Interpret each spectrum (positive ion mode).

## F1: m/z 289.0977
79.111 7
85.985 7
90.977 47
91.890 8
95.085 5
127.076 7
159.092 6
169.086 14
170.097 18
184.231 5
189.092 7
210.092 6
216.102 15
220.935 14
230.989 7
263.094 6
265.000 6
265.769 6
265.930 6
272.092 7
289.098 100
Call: Fragments with one fitting formula: 95.085 C7H11+. No formula scored well. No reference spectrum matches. Eluted at 148 s.

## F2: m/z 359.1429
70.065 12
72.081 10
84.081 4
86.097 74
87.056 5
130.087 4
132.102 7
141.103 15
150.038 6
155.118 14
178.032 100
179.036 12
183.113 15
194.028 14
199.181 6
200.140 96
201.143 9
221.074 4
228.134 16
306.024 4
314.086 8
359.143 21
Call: Tentative composition C19H23N2O3S+. This spectrum alone may not be enough to confirm it. Eluted at 149 s.
Chance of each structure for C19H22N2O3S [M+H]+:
  CNCCN1C(=O)C(O)C(c2ccc(OC)cc2)Sc2ccccc21: 27%
  Deacetyl-O-demethyldiltiazem, CN(C)CCN1C(=O)C(O)C(c2ccc(O)cc2)Sc2ccccc21: 13%
  not listed: 60%
Peak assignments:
  70.065: C4H8N+
  72.081: C4H10N+
  84.081: C5H10N+
  86.097: C5H12N+
  87.056: C3H7N2O+
  130.087: C6H12NO2+
  132.102: C6H14NO2+
  141.103: C7H13N2O+
  150.038: C8H8NS+
  155.118: C8H15N2O+
  178.032: C9H8NOS+
  183.113: C9H15N2O2+
  194.028: C9H8NO2S+
  221.074: C11H13N2OS+
  314.086: C17H16NO3S+ (C2H7N lost)
  359.143: C19H23N2O3S+ (precursor)

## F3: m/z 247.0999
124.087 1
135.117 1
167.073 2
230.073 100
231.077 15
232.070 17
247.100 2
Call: Tentatively Didesmethylchlorpheniramine, NCCC(c1ccc(Cl)cc1)c1ccccn1 (C14H15ClN2, [M+H]+). Eluted at 156 s.
Chance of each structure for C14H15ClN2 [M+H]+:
  Didesmethylchlorpheniramine, NCCC(c1ccc(Cl)cc1)c1ccccn1: 57%
  not listed: 43%
Peak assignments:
  230.073: C14H13ClN+ (NH3 lost)
  247.100: C14H16ClN2+ (precursor)

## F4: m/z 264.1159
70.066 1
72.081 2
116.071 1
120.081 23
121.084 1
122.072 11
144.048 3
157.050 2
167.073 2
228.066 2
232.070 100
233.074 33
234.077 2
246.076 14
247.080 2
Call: Fragments with one fitting formula: 122.072 C6H8N3+, 120.081 C8H10N+. Possible markers: 120.081 (phenylalanine immonium). No formula scored well. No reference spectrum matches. Eluted at 164 s.

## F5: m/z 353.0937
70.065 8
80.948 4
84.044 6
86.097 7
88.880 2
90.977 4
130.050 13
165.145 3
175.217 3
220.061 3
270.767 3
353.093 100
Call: Likely NCCN1C(=O)C(O)C(c2ccc(O)cc2)Sc2ccccc21 (C17H18N2O3S, [M+Na]+). Likely class: Benzothiazepines. Another ion of the same compound would help confirm this. Eluted at 165 s.
Peak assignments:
  70.065: C4H8N+
  84.044: C4H6NO+
  86.097: C5H12N+
  130.050: C5H8NO3+
  220.061: C12H9N2NaO+•
  353.093: C17H18N2NaO3S+ (precursor)

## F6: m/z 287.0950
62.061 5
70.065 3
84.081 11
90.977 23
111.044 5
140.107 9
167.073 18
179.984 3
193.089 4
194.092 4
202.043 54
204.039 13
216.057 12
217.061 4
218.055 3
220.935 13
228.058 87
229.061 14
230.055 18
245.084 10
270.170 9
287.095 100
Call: Losses from the precursor: C2H2O to 245.084. Candidate ion formulas, none certain: C16H16ClN2O+ (score 0.81, explains 49%). Top candidate: [M+H]+ of C16H15ClN2O. Under C16H16ClN2O+: fragment formulas: 245.084 C14H14ClN2+, 228.058 C14H11ClN+, 216.057 C13H11ClN+, 202.043 C12H9ClN+, 84.081 C5H10N+, 62.061 C2H8NO+. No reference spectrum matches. Eluted at 165 s.

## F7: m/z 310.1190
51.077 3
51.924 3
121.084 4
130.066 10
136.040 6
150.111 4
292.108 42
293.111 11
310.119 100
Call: Likely formula C17H15N3O3 ([M+H]+, ion C17H16N3O3+). Eluted at 167 s.
Peak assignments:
  130.066: C9H8N+
  136.040: C7H6NO2+
  292.108: C17H14N3O2+ (H2O lost)
  310.119: C17H16N3O3+ (precursor)

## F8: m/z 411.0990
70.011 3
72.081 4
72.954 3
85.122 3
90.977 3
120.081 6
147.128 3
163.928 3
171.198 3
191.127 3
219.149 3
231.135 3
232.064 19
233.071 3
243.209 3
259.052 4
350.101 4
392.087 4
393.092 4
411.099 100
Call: Fragments with one fitting formula: 120.081 C8H10N+, 72.081 C4H10N+. Possible markers: 120.081 (phenylalanine immonium). No formula scored well. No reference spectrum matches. Eluted at 184 s.

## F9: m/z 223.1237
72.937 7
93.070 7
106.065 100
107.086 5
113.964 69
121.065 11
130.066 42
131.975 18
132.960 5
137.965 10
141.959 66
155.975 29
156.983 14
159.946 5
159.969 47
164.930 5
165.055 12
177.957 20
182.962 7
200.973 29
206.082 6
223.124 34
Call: Fragments with one fitting formula: 130.066 C9H8N+, 107.086 C8H11+, 93.070 C7H9+. Possible markers: 130.066 (indole methylene). No formula scored well. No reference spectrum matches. Eluted at 188 s.

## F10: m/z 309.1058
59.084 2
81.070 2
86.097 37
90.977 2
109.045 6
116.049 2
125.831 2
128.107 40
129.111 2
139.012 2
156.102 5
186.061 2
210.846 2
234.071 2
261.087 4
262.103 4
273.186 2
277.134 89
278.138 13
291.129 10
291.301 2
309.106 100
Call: Fragments with one fitting formula: 156.102 C8H14NO2+, 128.107 C7H14NO+, 86.097 C5H12N+. Possible markers: 86.097 (leucine or isoleucine immonium). Candidate ion formulas, none certain: C18H17N2OS+ (score 0.17, explains 43%). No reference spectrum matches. Eluted at 192 s.

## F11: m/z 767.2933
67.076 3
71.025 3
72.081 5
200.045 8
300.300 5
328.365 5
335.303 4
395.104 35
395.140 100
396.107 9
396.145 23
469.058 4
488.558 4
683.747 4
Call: Tentatively Desacetyldiltiazem, COc1ccc(C2Sc3ccccc3N(CCN(C)C)C(=O)C2O)cc1 (C20H24N2O3S, [2M+Na]+). Another ion of the same compound would help confirm this. Eluted at 193 s.
Peak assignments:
  72.081: C4H10N+
  200.045: C10H6N3O2+

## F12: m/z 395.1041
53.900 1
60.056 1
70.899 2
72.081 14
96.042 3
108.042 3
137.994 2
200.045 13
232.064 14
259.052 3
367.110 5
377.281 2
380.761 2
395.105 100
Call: Losses from the precursor: CO to 367.110. Fragments with one fitting formula: 72.081 C4H10N+. Candidate ion formulas, none certain: C19H20N2NaO4S+ (score 0.27, explains 72%). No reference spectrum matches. Eluted at 195 s.

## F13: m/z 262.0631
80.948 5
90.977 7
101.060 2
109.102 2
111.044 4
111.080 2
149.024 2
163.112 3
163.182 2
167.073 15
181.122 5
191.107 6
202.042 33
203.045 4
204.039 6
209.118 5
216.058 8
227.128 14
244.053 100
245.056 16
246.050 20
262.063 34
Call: Tentatively 3-(4-chlorophenyl)-3-pyridin-2-ylpropanoic acid, O=C(O)CC(c1ccc(Cl)cc1)c1ccccn1 (C14H12ClNO2, [M+H]+). Likely class: Phenylpropanoic acids. Eluted at 196 s.
Chance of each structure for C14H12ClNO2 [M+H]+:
  3-(4-chlorophenyl)-3-pyridin-2-ylpropanoic acid, O=C(O)CC(c1ccc(Cl)cc1)c1ccccn1: 66%
  not listed: 34%
Peak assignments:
  111.044: C6H7O2+
  167.073: C12H9N+•
  202.042: C12H9ClN+ (C2H4O2 lost)
  216.058: C13H11ClN+ (CH2O2 lost)
  244.053: C14H11ClNO+ (H2O lost)
  262.063: C14H13ClNO2+ (precursor)

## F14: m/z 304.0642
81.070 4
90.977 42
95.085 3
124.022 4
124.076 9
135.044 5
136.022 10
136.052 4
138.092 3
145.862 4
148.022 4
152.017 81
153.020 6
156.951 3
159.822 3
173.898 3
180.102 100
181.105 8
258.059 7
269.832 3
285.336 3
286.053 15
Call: Losses from the precursor: H2O to 286.053. Fragments with one fitting formula: 124.076 C7H10NO+. No formula scored well. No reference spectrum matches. Eluted at 197 s.

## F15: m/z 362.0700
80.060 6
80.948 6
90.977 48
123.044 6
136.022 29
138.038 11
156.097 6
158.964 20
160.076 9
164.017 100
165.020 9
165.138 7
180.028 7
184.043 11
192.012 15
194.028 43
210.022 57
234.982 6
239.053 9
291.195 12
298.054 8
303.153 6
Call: Tentative composition C17H16NO6S+. Another ion of the same compound would help confirm this. Eluted at 198 s.
Peak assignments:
  123.044: C7H7O2+
  136.022: C7H6NS+
  138.038: C7H8NS+
  160.076: C10H10NO+
  164.017: C8H6NOS+
  184.043: C8H10NO2S+
  192.012: C9H6NO2S+
  194.028: C9H8NO2S+
  210.022: C9H8NO3S+
  239.053: C15H11OS+
  298.054: C16H12NO3S+ (CH2O2 + H2O lost)

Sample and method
Source: Homo sapiens
Instrument: Q Exactive
Preparation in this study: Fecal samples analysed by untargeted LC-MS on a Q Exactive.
Material: feces
Clinical group: inflammatory bowel disease
Study: IBD Stool Samples Metabolomics
Tags: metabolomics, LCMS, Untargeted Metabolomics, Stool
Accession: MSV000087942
